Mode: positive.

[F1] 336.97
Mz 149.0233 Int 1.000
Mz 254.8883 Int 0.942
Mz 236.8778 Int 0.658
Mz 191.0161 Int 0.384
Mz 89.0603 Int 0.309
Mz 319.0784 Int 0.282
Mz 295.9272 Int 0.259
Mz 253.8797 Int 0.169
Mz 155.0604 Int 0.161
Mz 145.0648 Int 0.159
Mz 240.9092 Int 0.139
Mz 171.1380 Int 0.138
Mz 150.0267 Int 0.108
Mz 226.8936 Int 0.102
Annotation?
Low-mass fragments fit 89.0603 C4H9O2+. Possible markers: 89.0603 (polyethylene glycol unit). Formula: undetermined. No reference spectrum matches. RT 1560 s.

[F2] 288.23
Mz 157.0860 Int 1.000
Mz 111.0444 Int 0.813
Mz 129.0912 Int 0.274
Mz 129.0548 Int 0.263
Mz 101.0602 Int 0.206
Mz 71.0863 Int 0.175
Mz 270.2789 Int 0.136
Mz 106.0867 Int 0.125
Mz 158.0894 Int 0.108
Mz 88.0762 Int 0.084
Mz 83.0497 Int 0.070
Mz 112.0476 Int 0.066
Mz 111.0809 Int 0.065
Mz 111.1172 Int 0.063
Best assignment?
Low-mass fragments fit 129.0912 C7H13O2+, 129.0548 C6H9O3+, 111.1172 C8H15+, 111.0809 C7H11O+, 106.0867 C4H12NO2+, 101.0602 C5H9O2+, 88.0762 C4H10NO+, 83.0497 C5H7O+, 71.0863 C5H11+. Formula: undetermined. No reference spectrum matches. RT 1561 s.

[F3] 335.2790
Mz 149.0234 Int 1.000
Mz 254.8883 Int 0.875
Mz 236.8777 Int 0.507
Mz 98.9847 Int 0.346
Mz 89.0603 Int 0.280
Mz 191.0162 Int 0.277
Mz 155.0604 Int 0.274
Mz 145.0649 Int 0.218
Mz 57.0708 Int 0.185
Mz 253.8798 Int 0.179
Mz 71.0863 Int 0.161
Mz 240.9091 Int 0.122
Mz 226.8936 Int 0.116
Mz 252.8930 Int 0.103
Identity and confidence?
Low-mass fragments fit 89.0603 C4H9O2+, 71.0863 C5H11+. Possible markers: 89.0603 (polyethylene glycol unit). Formula: undetermined. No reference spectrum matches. RT 1561 s.

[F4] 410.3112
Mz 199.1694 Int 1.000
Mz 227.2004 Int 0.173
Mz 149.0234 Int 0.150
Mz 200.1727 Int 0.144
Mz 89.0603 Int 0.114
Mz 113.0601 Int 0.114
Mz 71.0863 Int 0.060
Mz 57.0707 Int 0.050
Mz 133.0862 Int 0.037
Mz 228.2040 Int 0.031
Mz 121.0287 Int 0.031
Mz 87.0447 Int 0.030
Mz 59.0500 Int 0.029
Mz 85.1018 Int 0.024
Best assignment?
Low-mass fragments fit 113.0601 C6H9O2+, 89.0603 C4H9O2+, 71.0863 C5H11+. Formula: undetermined. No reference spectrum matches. RT 1561 s.

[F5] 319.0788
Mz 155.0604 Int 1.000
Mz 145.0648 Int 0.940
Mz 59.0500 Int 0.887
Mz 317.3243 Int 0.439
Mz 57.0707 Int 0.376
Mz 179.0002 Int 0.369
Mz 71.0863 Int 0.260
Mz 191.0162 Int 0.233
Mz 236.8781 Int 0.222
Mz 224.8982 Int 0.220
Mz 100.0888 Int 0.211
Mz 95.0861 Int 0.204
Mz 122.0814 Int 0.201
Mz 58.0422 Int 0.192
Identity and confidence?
Low-mass fragments fit 122.0814 C4H12NO3+, 95.0861 C7H11+, 71.0863 C5H11+, 59.0500 C3H7O+. Formula: undetermined. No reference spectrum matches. RT 1562 s.

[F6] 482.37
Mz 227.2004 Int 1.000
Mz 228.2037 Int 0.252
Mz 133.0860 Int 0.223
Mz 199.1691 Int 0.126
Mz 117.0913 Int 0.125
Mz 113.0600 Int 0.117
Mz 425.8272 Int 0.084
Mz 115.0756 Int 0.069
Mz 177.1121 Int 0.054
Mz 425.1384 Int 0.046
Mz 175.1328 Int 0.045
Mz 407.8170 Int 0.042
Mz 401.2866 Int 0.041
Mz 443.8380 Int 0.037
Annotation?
Low-mass fragments fit 117.0913 C6H13O2+, 115.0756 C6H11O2+, 113.0600 C6H9O2+. Formula: undetermined. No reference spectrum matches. RT 1562 s.

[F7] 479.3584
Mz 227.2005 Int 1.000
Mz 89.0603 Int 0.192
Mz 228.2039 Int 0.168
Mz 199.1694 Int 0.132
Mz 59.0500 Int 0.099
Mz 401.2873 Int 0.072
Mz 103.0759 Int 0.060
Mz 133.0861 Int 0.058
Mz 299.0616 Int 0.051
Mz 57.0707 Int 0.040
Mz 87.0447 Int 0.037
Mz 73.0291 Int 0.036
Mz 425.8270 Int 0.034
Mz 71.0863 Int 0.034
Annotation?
Low-mass fragments fit 103.0759 C5H11O2+, 89.0603 C4H9O2+, 59.0500 C3H7O+. Possible markers: 89.0603 (polyethylene glycol unit). Formula: undetermined. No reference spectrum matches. RT 1563 s.

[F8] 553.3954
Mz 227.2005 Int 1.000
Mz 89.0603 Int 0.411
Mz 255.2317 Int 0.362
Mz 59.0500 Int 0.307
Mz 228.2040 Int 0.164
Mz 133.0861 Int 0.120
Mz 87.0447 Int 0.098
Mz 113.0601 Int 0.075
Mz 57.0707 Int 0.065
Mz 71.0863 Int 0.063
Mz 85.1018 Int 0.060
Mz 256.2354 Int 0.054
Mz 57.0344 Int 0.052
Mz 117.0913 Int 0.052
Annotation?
Low-mass fragments fit 117.0913 C6H13O2+, 113.0601 C6H9O2+, 89.0603 C4H9O2+, 87.0447 C4H7O2+, 85.1018 C6H13+, 71.0863 C5H11+, 59.0500 C3H7O+. Possible markers: 89.0603 (polyethylene glycol unit). Formula: undetermined. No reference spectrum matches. RT 1563 s.

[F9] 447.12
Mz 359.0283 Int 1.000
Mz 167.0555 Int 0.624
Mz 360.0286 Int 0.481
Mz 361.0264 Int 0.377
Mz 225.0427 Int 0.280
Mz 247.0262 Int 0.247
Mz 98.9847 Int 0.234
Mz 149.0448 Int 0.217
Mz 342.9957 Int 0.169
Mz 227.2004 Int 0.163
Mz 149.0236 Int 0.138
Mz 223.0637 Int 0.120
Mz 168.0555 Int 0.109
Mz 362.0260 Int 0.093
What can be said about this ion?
Formula: undetermined. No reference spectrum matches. RT 1563 s.

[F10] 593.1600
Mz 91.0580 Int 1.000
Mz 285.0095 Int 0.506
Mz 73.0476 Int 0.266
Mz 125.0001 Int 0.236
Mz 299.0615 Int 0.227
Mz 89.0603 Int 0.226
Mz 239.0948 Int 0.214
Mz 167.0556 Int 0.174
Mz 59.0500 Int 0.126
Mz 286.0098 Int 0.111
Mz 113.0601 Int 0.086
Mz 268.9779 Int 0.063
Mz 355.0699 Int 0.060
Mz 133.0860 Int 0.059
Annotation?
Likely siloxane background ion. This scan alone may not settle the call. RT 1563 s.

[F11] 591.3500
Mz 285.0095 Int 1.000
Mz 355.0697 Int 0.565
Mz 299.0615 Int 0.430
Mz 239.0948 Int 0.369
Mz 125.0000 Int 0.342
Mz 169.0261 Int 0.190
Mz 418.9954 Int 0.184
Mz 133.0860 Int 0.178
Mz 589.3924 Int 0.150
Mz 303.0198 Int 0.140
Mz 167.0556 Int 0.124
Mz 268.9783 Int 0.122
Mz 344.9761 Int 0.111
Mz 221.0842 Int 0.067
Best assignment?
Likely siloxane background ion. RT 1564 s.

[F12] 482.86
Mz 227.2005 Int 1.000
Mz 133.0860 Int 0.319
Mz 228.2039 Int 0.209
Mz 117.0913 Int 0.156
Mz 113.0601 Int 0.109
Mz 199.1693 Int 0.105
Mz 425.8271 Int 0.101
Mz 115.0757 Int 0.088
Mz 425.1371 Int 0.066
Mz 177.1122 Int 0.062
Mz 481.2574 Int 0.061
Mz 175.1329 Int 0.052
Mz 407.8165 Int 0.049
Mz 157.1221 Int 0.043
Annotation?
Low-mass fragments fit 117.0913 C6H13O2+, 115.0757 C6H11O2+, 113.0601 C6H9O2+. Formula: undetermined. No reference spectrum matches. RT 1564 s.

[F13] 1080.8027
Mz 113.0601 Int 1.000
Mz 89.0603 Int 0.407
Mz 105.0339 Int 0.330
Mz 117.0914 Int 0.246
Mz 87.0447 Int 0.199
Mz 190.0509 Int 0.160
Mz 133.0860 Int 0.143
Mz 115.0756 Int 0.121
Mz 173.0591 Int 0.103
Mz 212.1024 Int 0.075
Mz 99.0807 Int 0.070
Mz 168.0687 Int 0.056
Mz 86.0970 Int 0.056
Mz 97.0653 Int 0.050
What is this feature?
Low-mass fragments fit 117.0914 C6H13O2+, 115.0756 C6H11O2+, 113.0601 C6H9O2+, 99.0807 C6H11O+, 89.0603 C4H9O2+, 87.0447 C4H7O2+, 86.0970 C5H12N+. Possible markers: 89.0603 (polyethylene glycol unit). Formula: undetermined. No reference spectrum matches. RT 1564 s.

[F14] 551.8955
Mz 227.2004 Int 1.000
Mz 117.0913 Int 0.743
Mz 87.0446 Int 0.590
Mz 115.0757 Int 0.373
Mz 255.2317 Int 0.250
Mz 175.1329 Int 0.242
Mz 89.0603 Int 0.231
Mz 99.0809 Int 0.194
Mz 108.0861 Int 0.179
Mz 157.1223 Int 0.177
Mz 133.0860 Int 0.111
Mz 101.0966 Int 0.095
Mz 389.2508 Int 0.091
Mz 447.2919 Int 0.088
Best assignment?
Low-mass fragments fit 117.0913 C6H13O2+, 115.0757 C6H11O2+, 101.0966 C6H13O+, 99.0809 C6H11O+, 89.0603 C4H9O2+, 87.0446 C4H7O2+. Possible markers: 89.0603 (polyethylene glycol unit). Formula: undetermined. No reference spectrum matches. RT 1564 s.

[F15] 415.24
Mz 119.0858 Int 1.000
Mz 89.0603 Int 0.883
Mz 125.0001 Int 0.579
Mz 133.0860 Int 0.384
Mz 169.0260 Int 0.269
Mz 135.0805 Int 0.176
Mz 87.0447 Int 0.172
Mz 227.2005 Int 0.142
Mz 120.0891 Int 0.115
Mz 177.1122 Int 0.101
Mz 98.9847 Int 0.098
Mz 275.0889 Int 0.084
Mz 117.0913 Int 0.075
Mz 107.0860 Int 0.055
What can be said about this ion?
Low-mass fragments fit 119.0858 C9H11+, 117.0913 C6H13O2+, 107.0860 C8H11+, 89.0603 C4H9O2+, 87.0447 C4H7O2+. Possible markers: 89.0603 (polyethylene glycol unit). Formula: undetermined. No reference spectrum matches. RT 1565 s.

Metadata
Source: Theonella swinhoei
Instrument: Q Exactive
Strain: yellow chemotype
Material: whole sponge
Study: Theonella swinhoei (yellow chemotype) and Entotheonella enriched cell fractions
